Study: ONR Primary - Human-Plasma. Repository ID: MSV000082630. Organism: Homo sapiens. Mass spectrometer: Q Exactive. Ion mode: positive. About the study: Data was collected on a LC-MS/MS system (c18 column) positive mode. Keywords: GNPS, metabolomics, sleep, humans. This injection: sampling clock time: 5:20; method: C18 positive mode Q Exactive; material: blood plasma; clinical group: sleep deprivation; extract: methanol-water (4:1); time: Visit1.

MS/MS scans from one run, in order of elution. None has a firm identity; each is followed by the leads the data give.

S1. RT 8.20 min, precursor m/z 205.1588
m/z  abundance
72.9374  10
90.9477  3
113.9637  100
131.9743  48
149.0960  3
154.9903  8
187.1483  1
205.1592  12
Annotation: The ion is C14H21O+. Another ion of the same compound would help confirm this. Some main peaks are unassigned, so the spectrum may be mixed.

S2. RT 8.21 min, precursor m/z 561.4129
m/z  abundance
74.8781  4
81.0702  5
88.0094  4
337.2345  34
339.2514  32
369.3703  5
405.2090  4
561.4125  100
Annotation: Best ion formula, uncertain: C32H58NaO6+. A better scan would help confirm this. Estimated probability 0.74.

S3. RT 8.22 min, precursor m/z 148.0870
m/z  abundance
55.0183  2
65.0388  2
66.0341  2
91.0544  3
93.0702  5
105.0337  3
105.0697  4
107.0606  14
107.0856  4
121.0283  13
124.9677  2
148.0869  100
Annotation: Best ion formula, uncertain: C8H10N3+. A better scan would help confirm this.
